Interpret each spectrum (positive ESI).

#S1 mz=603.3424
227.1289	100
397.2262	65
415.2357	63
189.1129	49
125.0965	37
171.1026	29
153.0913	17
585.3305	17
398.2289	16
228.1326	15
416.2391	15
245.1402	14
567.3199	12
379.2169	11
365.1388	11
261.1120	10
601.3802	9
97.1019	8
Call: Best ion formula, uncertain: C30H51O12+. Elutes at 5.8 min.
Peak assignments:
  97.1019 = C7H13+
  125.0965 = C8H13O+
  153.0913 = C9H13O2+
  171.1026 = C9H15O3+
  189.1129 = C9H17O4+
  227.1289 = C12H19O4+
  245.1402 = C12H21O5+
  261.1120 = C15H17O4+
  397.2262 = C21H33O7+
  415.2357 = C21H35O8+
  567.3199 = C30H47O10+
  585.3305 = C30H49O11+

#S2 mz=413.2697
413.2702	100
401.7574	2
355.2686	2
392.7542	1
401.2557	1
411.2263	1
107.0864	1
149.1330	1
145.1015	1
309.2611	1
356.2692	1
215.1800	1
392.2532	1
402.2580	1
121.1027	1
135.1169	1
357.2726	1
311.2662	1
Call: Ion formula C24H38NaO4+; adduct and structure open. A better scan would help confirm this. Elutes at 5.6 min.

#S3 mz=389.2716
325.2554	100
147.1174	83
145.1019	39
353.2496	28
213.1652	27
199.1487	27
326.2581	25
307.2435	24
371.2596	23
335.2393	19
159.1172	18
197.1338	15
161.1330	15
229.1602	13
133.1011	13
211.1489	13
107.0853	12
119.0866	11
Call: [M+H]+ of C24H36O4; best candidate, uncertain: 3,12-Diketocholanic acid, CC(CCC(=O)O)C1CCC2C3CCC4CC(=O)CCC4(C)C3CC(=O)C12C. Class: Steroids and steroid derivatives. (p = 0.69). Elutes at 5.7 min.
Peak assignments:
  107.0853 = C8H11+
  119.0866 = C9H11+
  133.1011 = C10H13+
  145.1019 = C11H13+
  147.1174 = C11H15+
  159.1172 = C12H15+
  161.1330 = C12H17+
  197.1338 = C15H17+
  199.1487 = C15H19+
  211.1489 = C16H19+
  213.1652 = C16H21+
  229.1602 = C16H21O+
  307.2435 = C23H31+
  325.2554 = C23H33O+
  335.2393 = C24H31O+
  353.2496 = C24H33O2+
  371.2596 = C24H35O3+
Structure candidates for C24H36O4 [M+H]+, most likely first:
  3,12-Diketocholanic acid, CC(CCC(=O)O)C1CCC2C3CCC4CC(=O)CCC4(C)C3CC(=O)C12C, p=0.69
  7,12-Dioxo-5beta-cholan-24-oic acid, CC(CCC(=O)O)C1CCC2C3C(=O)CC4CCCCC4(C)C3CC(=O)C12C, p=0.03
  other, p=0.28

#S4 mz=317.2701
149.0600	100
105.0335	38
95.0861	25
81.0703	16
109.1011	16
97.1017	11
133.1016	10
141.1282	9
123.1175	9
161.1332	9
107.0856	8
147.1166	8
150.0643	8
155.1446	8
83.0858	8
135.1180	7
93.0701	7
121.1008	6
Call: Ion formula C18H37O4+; adduct and structure open. Elutes at 6.2 min.

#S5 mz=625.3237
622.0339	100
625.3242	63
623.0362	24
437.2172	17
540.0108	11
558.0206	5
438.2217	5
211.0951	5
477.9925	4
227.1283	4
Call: Best ion formula, uncertain: C30H50NaO12+. A better scan would help confirm this. Some main peaks are unassigned, so the spectrum may be mixed. Elutes at 5.8 min.

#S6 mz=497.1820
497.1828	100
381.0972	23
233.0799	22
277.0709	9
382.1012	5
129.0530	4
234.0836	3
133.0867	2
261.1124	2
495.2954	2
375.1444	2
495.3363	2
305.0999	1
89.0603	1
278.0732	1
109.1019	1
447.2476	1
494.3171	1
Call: Likely formula C25H30O9 ([M+Na]+, ion C25H30NaO9+). Class: Benzene and substituted derivatives. A better scan would help confirm this. (p = 0.86). Elutes at 5.7 min.
Peak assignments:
  89.0603 = C4H9O2+
  109.1019 = C8H13+
  133.0867 = C6H13O3+
  381.0972 = C19H18NaO7+
  497.1828 = C25H30NaO9+ (precursor)

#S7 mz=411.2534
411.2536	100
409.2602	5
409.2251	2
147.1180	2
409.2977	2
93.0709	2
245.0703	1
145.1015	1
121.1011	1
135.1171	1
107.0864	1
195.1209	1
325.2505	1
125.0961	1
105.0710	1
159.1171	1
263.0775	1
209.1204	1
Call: Likely formula C24H36O4 ([M+Na]+, ion C24H36NaO4+). Class: Steroids and steroid derivatives. A better scan would help confirm this. (p = 0.86). Elutes at 5.7 min.
Peak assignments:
  93.0709 = C7H9+
  105.0710 = C8H9+
  107.0864 = C8H11+
  121.1011 = C9H13+
  125.0961 = C8H13O+
  135.1171 = C10H15+
  145.1015 = C11H13+
  147.1180 = C11H15+
  159.1171 = C12H15+
  325.2505 = C21H34NaO+
  411.2536 = C24H36NaO4+ (precursor)
Structure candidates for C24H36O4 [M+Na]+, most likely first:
  3,12-Diketocholanic acid, CC(CCC(=O)O)C1CCC2C3CCC4CC(=O)CCC4(C)C3CC(=O)C12C, p=0.33
  3,7-Diketocholanic acid, CC(CCC(=O)O)C1CCC2C3C(=O)CC4CC(=O)CCC4(C)C3CCC12C, p=0.04
  other, p=0.63

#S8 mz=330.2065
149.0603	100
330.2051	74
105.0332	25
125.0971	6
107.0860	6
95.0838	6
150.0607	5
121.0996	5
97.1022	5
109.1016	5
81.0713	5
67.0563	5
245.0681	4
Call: Best ion formula, uncertain: C20H28NO3+. A better scan would help confirm this. (p = 0.72). Elutes at 5.6 min.
Peak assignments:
  81.0713 = C6H9+
  95.0838 = C7H11+
  97.1022 = C7H13+
  105.0332 = C7H5O+
  107.0860 = C8H11+
  109.1016 = C8H13+
  121.0996 = C9H13+
  125.0971 = C8H13O+
  149.0603 = C9H9O2+
  330.2051 = C20H28NO3+ (precursor)

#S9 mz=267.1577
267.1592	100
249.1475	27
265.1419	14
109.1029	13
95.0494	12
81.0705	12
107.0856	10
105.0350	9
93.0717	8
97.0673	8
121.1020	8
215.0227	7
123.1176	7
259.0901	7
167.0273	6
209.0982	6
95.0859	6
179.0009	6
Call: Best ion formula, uncertain: C15H23O4+. (p = 0.57). Elutes at 5.5 min.
Peak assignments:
  81.0705 = C6H9+
  95.0494 = C6H7O+
  95.0859 = C7H11+
  105.0350 = C7H5O+
  107.0856 = C8H11+
  109.1029 = C8H13+
  121.1020 = C9H13+
  123.1176 = C9H15+
  249.1475 = C15H21O3+
  267.1592 = C15H23O4+ (precursor)

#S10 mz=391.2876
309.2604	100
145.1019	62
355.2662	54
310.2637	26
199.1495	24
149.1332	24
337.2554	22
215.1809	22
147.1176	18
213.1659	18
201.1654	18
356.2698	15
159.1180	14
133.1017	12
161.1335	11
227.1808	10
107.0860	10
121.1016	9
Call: Likely formula C24H38O4 ([M+H]+, ion C24H39O4+). Class: Steroids and steroid derivatives. A better scan would help confirm this. (p = 0.87). Elutes at 5.7 min.
Peak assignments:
  107.0860 = C8H11+
  121.1016 = C9H13+
  133.1017 = C10H13+
  145.1019 = C11H13+
  147.1176 = C11H15+
  149.1332 = C11H17+
  159.1180 = C12H15+
  161.1335 = C12H17+
  199.1495 = C15H19+
  201.1654 = C15H21+
  213.1659 = C16H21+
  215.1809 = C16H23+
  227.1808 = C17H23+
  309.2604 = C23H33+
  337.2554 = C24H33O+
  355.2662 = C24H35O2+
Structure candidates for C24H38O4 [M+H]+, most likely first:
  Apocholic acid, CC(CCC(=O)O)C1CCC2=C3CCC4CC(O)CCC4(C)C3CC(O)C21C, p=0.30
  CC(CCC(=O)O)C1CCC2C3CCC4CCCCC4(C)C3C(=O)C(O)C12C, p=0.07
  3beta-Hydroxy-11-oxo-5beta-cholan-24-oic Acid, CC(CCC(=O)O)C1CCC2C3CCC4CC(O)CCC4(C)C3C(=O)CC12C, p=0.05
  3a,7k-chenodeoxy-cholic-acid, CC(CCC(=O)O)C1CCC2C3C(=O)CC4CC(O)CCC4(C)C3CCC12C, p=0.04
  other, p=0.54

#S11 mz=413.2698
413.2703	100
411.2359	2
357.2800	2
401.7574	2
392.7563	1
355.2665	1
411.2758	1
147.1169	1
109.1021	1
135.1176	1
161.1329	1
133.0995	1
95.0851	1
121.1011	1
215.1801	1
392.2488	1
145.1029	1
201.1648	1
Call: Ion formula C24H38NaO4+; adduct and structure open. Class: Steroids and steroid derivatives. A better scan would help confirm this. (p = 0.92). Elutes at 5.6 min.
Peak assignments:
  95.0851 = C7H11+
  109.1021 = C8H13+
  121.1011 = C9H13+
  135.1176 = C10H15+
  147.1169 = C11H15+
  161.1329 = C12H17+
  201.1648 = C15H21+
  215.1801 = C16H23+
  355.2665 = C24H35O2+
  413.2703 = C24H38NaO4+ (precursor)

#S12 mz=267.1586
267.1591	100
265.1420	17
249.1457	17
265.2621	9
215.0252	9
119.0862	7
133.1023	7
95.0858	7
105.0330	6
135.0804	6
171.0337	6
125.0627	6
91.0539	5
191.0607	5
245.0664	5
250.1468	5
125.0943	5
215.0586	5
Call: Best ion formula, uncertain: C15H23O4+. Elutes at 5.6 min.

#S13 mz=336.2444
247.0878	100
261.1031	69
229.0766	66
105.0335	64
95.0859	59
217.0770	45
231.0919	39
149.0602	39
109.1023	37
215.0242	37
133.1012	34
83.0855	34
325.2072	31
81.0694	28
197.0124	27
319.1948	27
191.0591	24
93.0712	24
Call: Reads as calcium adduct ion (CaC15H38NO4+). (p = 0.54). Elutes at 6.2 min.

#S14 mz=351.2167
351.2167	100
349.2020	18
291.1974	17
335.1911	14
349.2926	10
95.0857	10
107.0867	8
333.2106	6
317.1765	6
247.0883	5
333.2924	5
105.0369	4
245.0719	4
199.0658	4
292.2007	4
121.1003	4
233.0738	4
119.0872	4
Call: Best ion formula, uncertain: C20H31O5+. Elutes at 5.5 min.

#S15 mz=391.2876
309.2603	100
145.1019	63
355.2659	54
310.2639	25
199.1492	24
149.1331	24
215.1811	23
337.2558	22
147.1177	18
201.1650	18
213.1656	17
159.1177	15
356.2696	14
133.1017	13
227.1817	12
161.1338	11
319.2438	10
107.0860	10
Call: Likely formula C24H38O4 ([M+H]+, ion C24H39O4+). Class: Steroids and steroid derivatives. A better scan would help confirm this. (p = 0.87). Elutes at 5.6 min.
Peak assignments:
  107.0860 = C8H11+
  133.1017 = C10H13+
  145.1019 = C11H13+
  147.1177 = C11H15+
  149.1331 = C11H17+
  159.1177 = C12H15+
  161.1338 = C12H17+
  199.1492 = C15H19+
  201.1650 = C15H21+
  213.1656 = C16H21+
  215.1811 = C16H23+
  227.1817 = C17H23+
  309.2603 = C23H33+
  319.2438 = C24H31+
  337.2558 = C24H33O+
  355.2659 = C24H35O2+
Structure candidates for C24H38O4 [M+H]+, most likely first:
  Apocholic acid, CC(CCC(=O)O)C1CCC2=C3CCC4CC(O)CCC4(C)C3CC(O)C21C, p=0.30
  CC(CCC(=O)O)C1CCC2C3CCC4CCCCC4(C)C3C(=O)C(O)C12C, p=0.07
  3beta-Hydroxy-11-oxo-5beta-cholan-24-oic Acid, CC(CCC(=O)O)C1CCC2C3CCC4CC(O)CCC4(C)C3C(=O)CC12C, p=0.05
  3a,7k-chenodeoxy-cholic-acid, CC(CCC(=O)O)C1CCC2C3C(=O)CC4CC(O)CCC4(C)C3CCC12C, p=0.04
  other, p=0.54

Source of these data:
Species: Homo sapiens
Instrument: impact
Material: Stool
Method: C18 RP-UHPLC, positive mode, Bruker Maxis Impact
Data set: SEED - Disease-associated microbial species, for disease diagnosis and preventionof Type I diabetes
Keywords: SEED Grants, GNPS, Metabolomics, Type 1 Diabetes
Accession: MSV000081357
